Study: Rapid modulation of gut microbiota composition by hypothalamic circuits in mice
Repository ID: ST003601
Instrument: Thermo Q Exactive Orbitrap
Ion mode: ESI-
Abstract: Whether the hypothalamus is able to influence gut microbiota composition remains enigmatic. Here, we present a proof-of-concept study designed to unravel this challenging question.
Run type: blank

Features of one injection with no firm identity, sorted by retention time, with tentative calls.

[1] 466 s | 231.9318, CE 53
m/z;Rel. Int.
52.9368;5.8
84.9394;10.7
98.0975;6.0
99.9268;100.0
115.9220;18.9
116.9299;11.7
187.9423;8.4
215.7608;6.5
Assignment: Reads as inorganic or metal-containing ion.

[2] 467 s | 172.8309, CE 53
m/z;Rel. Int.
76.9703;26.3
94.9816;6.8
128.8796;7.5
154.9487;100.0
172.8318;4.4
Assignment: Reads as inorganic or metal-containing ion. The spectrum may be mixed.

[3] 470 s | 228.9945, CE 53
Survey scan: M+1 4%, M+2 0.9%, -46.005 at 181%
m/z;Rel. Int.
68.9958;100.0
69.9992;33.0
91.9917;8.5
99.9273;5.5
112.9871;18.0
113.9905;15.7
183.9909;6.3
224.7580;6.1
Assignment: The ion is C4H3F6O4-. A better scan would help confirm this.
Peak formulas, by exact mass: m/z 68.9958 CF3- (C3H3F3O4 lost)

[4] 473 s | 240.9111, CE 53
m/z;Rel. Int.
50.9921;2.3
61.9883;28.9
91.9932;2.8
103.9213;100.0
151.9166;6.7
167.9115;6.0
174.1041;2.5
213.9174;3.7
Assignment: Reads as inorganic or metal-containing ion.

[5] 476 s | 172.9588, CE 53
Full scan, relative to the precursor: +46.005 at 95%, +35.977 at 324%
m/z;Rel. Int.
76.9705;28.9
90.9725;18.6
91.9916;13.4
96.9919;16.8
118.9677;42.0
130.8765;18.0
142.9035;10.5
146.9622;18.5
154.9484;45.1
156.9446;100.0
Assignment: Reads as inorganic or metal-containing ion.

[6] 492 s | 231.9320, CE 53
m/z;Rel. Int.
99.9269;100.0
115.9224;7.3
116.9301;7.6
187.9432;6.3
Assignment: Reads as inorganic or metal-containing ion.

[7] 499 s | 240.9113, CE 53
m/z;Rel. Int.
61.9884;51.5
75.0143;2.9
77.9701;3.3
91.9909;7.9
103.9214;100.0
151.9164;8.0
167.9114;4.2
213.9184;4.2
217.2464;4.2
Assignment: Reads as inorganic or metal-containing ion.

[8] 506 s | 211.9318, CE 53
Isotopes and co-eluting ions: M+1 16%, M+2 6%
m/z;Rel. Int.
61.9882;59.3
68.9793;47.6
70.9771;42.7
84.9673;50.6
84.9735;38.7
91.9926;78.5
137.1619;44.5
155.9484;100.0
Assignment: Reads as inorganic or metal-containing ion.

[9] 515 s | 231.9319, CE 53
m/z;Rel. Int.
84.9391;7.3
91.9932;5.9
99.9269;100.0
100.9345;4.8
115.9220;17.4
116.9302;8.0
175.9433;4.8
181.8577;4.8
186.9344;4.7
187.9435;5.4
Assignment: Reads as inorganic or metal-containing ion.

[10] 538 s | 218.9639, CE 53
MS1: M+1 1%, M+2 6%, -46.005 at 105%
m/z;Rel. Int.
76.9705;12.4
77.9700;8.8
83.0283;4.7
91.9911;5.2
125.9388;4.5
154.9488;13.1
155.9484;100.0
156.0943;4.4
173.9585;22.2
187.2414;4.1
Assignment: Reads as inorganic or metal-containing ion.

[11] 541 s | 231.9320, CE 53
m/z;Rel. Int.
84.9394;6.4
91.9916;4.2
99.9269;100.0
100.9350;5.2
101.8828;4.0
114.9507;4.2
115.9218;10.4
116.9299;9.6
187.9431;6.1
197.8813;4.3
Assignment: Reads as inorganic or metal-containing ion.

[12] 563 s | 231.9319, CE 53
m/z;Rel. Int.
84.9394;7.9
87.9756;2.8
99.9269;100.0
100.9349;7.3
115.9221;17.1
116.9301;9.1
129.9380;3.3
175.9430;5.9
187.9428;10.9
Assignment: Reads as inorganic or metal-containing ion.

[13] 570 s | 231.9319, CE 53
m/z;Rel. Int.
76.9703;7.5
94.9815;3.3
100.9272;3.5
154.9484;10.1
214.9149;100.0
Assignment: Reads as inorganic or metal-containing ion.

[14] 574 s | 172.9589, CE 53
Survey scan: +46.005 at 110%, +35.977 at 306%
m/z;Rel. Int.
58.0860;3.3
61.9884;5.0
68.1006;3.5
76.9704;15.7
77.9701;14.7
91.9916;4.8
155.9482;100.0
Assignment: Best ion formula, uncertain: C2H5O5S2-. Another ion of the same compound would help confirm this. Some main peaks are unassigned, so the spectrum may be mixed.

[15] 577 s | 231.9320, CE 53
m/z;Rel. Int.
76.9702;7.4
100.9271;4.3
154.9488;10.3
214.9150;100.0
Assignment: Reads as inorganic or metal-containing ion.

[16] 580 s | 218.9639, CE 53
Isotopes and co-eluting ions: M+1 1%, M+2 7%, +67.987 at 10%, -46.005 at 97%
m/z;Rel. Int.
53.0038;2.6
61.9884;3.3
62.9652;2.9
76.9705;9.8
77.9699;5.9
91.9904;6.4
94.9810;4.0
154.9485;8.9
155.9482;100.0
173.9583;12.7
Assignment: Reads as inorganic or metal-containing ion.

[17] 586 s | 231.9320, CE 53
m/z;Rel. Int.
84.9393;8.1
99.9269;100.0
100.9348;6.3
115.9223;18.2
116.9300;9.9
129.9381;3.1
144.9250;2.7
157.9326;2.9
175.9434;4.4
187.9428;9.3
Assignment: Reads as inorganic or metal-containing ion.

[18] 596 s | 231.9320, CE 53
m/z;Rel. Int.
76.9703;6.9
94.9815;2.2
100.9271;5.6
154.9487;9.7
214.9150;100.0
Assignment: Reads as inorganic or metal-containing ion.

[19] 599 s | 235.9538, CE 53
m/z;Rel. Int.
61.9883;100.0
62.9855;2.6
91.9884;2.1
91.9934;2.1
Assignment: Formula candidates: C5H3ClN3O4S- 0.10.

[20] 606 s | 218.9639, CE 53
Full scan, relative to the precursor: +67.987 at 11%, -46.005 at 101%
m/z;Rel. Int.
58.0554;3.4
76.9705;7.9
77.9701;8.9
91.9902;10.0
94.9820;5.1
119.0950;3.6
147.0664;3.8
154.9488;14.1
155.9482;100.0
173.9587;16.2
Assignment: Reads as inorganic or metal-containing ion.

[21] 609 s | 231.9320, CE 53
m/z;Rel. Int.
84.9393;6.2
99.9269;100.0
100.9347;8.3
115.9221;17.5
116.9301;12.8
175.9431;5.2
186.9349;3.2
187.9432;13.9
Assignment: Reads as inorganic or metal-containing ion.

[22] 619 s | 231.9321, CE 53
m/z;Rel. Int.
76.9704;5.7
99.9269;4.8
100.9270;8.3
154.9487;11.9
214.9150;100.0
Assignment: Reads as inorganic or metal-containing ion.

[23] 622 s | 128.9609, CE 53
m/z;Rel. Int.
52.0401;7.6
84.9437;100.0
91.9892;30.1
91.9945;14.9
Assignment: Reads as inorganic or metal-containing ion. A better scan would help confirm this. The spectrum may be mixed.

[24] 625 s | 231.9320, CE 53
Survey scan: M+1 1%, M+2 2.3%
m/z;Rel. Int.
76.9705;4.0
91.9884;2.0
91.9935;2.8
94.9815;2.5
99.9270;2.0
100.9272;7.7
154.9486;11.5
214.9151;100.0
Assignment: Reads as inorganic or metal-containing ion.

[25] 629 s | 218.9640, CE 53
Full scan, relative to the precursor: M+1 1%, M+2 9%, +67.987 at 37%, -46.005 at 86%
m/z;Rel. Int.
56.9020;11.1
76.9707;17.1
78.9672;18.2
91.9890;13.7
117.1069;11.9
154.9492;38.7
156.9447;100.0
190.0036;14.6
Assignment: Reads as inorganic or metal-containing ion.

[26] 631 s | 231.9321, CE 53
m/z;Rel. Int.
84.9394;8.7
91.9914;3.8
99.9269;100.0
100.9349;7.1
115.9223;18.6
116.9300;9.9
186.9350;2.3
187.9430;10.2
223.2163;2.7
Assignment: Reads as inorganic or metal-containing ion.

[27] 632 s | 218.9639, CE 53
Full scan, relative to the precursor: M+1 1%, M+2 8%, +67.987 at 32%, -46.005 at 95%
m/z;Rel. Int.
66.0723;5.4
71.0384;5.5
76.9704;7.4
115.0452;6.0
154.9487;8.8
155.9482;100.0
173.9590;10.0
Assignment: Reads as inorganic or metal-containing ion.

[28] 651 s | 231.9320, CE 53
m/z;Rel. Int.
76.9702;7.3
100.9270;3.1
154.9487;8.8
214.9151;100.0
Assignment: Reads as inorganic or metal-containing ion.

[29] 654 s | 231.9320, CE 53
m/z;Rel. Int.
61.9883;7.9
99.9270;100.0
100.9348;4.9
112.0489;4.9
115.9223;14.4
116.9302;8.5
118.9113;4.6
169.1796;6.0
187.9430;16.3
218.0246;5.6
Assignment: Reads as inorganic or metal-containing ion.

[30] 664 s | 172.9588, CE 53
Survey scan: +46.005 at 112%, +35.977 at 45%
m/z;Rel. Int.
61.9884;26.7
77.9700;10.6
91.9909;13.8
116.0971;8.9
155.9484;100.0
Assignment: Best ion formula, uncertain: C2H5O5S2-. A better scan would help confirm this. Some main peaks are unassigned, so the spectrum may be mixed.
